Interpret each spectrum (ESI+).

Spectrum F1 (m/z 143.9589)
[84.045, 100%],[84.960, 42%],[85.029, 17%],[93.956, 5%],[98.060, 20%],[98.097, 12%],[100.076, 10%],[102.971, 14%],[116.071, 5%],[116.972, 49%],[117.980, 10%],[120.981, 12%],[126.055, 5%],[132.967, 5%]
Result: Reads as inorganic or metal-containing ion. A better scan would help confirm this. RT = 0.8 min

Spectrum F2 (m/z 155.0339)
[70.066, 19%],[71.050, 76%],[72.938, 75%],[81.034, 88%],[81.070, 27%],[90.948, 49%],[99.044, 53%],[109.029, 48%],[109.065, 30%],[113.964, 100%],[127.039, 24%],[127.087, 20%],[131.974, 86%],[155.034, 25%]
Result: Precursor loses CO to 127.039, CH2O2 to 109.029, C2H2O3 to 81.034. By mass alone: 127.039 C6H7O3+, 109.029 C6H5O2+, 99.044 C5H7O2+, 81.034 C5H5O+, 71.050 C4H7O+. No formula scored well. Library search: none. RT = 1.0 min

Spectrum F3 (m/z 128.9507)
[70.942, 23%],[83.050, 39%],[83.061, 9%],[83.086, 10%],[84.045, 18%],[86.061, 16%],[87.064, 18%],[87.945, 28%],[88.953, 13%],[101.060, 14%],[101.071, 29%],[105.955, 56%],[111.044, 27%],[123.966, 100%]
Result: No formula scored well. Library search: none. RT = 0.8 min

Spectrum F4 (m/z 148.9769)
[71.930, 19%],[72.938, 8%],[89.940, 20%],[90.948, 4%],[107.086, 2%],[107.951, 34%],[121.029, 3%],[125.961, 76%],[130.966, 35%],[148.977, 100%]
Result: Reads as inorganic or metal-containing ion. RT = 1.0 min

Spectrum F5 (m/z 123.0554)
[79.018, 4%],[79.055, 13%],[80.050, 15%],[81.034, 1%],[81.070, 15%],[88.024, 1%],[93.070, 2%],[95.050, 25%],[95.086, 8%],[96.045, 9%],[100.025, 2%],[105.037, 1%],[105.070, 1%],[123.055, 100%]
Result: Composition C6H7N2O+; not identified further. RT = 0.8 min

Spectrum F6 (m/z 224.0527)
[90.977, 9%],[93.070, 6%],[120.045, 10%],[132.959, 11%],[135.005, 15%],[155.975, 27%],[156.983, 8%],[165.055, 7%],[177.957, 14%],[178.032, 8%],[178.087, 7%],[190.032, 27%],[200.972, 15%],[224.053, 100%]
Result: Composition C8H11NNaO5+; not identified further. This ion alone may not settle the call. RT = 0.9 min

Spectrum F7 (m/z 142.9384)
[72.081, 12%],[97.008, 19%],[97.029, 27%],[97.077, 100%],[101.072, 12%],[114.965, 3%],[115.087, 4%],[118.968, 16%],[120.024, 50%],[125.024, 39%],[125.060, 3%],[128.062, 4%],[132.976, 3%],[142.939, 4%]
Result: No formula scored well. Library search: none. RT = 0.9 min

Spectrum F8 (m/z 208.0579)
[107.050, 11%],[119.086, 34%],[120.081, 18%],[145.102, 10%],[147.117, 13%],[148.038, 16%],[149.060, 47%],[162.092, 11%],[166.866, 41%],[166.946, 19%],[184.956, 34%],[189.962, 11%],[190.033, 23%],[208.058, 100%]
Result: Composition C8H11NNaO4+; not identified further. This ion alone may not settle the call. RT = 0.9 min

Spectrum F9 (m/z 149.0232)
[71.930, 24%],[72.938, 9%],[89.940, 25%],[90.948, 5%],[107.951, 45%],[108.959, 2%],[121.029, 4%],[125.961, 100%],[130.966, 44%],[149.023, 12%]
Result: Reads as inorganic or metal-containing ion. RT = 0.8 min

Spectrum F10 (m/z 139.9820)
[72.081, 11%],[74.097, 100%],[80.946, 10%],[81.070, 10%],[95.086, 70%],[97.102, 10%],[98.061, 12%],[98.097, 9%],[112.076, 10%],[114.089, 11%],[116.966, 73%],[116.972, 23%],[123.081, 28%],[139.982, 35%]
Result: Reads as inorganic or metal-containing ion. A better scan would help confirm this. RT = 1.0 min

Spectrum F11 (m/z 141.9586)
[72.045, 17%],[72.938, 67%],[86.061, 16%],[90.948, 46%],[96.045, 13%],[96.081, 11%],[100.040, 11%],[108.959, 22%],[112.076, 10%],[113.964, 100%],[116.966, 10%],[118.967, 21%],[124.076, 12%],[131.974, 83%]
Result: Reads as inorganic or metal-containing ion. RT = 1.0 min

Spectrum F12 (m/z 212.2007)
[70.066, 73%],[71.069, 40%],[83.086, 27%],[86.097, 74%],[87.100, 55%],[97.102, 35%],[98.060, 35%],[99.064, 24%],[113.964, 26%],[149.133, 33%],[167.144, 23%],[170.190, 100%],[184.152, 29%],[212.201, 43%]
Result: Likely formula C13H25NO ([M+H]+, ion C13H26NO+). RT = 1.0 min.
Candidates for C13H25NO [M+H]+, with the chance of each: N-undec-10-enylacetamide, C=CCCCCCCCCCNC(C)=O, p=0.31; not listed, p=0.69
Assigned peaks: 70.066 = C4H8N+; 83.086 = C6H11+; 86.097 = C5H12N+; 97.102 = C7H13+; 98.060 = C5H8NO+; 149.133 = C11H17+ loss of C2H9NO; 167.144 = C11H19O+ loss of C2H7N; 170.190 = C11H24N+ loss of C2H2O; 212.201 = C13H26NO+ precursor

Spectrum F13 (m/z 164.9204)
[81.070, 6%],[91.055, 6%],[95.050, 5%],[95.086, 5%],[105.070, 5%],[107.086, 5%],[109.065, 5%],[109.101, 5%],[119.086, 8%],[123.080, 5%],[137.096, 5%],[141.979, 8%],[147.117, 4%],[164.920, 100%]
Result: No formula scored well. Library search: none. RT = 0.9 min

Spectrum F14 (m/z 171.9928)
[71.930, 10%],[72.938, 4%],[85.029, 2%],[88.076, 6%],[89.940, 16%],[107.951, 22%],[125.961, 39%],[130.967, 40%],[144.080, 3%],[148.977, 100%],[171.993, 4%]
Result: Reads as inorganic or metal-containing ion. RT = 1.1 min

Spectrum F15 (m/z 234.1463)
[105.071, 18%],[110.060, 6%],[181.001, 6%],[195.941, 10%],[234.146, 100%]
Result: Tentative composition C12H21NNaO2+. This ion alone may not settle the call. RT = 0.9 min.
Assigned peaks: 105.071 = C8H9+; 110.060 = C6H8NO+; 234.146 = C12H21NNaO2+ precursor

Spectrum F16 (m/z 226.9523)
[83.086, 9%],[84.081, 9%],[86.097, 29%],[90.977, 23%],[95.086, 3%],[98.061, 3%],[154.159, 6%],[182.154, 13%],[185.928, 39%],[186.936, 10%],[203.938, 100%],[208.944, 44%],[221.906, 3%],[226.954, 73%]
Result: Reads as inorganic or metal-containing ion. RT = 0.9 min

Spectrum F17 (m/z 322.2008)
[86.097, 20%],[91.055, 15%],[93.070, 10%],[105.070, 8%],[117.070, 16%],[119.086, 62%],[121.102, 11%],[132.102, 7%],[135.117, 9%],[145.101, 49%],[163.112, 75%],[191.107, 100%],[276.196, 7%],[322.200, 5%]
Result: [M+H]+ of C18H27NO4; a weak lead is CFA-L-isoleucine, CCC1C=C(C(=O)NC(C(=O)O)C(C)CC)C2CCC(=O)C2C1 or something close to it. RT = 1.0 min.
Candidates for C18H27NO4 [M+H]+, with the chance of each: CFA-L-isoleucine, CCC1C=C(C(=O)NC(C(=O)O)C(C)CC)C2CCC(=O)C2C1, p=0.56; not listed, p=0.44
Assigned peaks: 86.097 = C5H12N+; 91.055 = C7H7+; 93.070 = C7H9+; 105.070 = C8H9+; 117.070 = C9H9+; 119.086 = C9H11+; 121.102 = C9H13+; 132.102 = C6H14NO2+; 135.117 = C10H15+; 145.101 = C11H13+; 163.112 = C11H15O+; 191.107 = C12H15O2+; 276.196 = C17H26NO2+ loss of CH2O2; 322.200 = C18H28NO4+ precursor

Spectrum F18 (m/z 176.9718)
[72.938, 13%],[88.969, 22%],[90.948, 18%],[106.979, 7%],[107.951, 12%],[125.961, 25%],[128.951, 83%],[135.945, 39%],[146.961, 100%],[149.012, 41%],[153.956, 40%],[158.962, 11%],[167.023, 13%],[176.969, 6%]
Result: Reads as iron adduct ion (FeC4H6N2ONa+). RT = 0.7 min

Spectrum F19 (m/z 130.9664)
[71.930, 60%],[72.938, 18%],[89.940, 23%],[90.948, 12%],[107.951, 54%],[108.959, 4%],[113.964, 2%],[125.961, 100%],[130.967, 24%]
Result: Reads as inorganic or metal-containing ion. RT = 1.0 min

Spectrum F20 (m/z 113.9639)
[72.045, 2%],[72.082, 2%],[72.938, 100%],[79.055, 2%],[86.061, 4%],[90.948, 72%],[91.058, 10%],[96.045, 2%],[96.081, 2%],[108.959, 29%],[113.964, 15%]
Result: Reads as iron adduct ion (FeC2H4NO+). RT = 1.0 min

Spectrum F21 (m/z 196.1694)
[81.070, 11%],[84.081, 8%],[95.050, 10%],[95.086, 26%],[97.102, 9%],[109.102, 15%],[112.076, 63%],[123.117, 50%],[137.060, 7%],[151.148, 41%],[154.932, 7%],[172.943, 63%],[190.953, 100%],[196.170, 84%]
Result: Tentative composition C12H22NO+. RT = 0.9 min.
Assigned peaks: 81.070 = C6H9+; 84.081 = C5H10N+; 95.050 = C6H7O+; 95.086 = C7H11+; 97.102 = C7H13+ loss of C5H9NO; 109.102 = C8H13+ loss of C4H9NO; 112.076 = C6H10NO+ loss of C6H12; 123.117 = C9H15+ loss of C3H7NO; 151.148 = C11H19+ loss of CH3NO; 196.170 = C12H22NO+ precursor

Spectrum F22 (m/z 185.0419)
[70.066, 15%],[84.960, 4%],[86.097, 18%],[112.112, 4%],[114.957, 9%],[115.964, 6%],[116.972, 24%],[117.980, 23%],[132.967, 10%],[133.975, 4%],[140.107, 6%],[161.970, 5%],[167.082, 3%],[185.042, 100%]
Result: Reads as inorganic or metal-containing ion. A better scan would help confirm this. RT = 0.9 min

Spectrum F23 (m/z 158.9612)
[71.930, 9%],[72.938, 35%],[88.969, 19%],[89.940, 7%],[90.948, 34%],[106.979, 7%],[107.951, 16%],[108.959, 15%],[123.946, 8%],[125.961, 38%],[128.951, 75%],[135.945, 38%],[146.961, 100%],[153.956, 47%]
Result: Reads as inorganic or metal-containing ion. RT = 1.0 min

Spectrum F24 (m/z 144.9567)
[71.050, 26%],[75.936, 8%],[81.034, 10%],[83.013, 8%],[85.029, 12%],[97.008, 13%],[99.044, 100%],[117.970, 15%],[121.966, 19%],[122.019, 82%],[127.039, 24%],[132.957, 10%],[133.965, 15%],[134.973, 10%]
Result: No formula scored well. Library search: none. RT = 0.8 min

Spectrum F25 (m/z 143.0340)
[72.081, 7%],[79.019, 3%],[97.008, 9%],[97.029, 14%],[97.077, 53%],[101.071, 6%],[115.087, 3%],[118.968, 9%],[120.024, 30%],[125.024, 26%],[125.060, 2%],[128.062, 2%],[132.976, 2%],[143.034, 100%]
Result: Likely formula C6H6O4 ([M+H]+, ion C6H7O4+). RT = 0.8 min

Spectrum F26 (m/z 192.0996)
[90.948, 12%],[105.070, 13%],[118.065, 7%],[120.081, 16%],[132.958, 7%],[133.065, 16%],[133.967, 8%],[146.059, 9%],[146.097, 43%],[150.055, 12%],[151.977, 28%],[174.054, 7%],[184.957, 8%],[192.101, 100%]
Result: By mass alone: 120.081 C8H10N+, 118.065 C8H8N+. Often a marker: 120.081 (phenylalanine immonium); isomers are possible. No formula scored well. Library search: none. RT = 0.9 min

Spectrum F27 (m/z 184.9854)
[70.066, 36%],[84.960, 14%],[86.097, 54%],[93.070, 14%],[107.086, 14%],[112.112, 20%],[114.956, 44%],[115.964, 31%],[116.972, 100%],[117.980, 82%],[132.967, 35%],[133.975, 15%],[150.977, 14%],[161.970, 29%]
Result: Reads as inorganic or metal-containing ion. A better scan would help confirm this. RT = 0.8 min

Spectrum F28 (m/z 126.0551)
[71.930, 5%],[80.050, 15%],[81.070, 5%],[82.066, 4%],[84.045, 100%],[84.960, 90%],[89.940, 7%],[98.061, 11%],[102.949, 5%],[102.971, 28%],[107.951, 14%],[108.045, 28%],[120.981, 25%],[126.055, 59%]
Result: Likely formula C6H7NO2 ([M+H]+, ion C6H8NO2+). RT = 0.7 min

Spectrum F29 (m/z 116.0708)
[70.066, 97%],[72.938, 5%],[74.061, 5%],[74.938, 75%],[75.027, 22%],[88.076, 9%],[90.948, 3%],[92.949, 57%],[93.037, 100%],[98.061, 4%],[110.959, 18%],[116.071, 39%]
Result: Composition C5H10NO2+; not identified further. Some main peaks are unassigned, so the spectrum may be mixed. RT = 0.8 min

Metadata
Acquired on: Q Exactive
Run type: blank
Title: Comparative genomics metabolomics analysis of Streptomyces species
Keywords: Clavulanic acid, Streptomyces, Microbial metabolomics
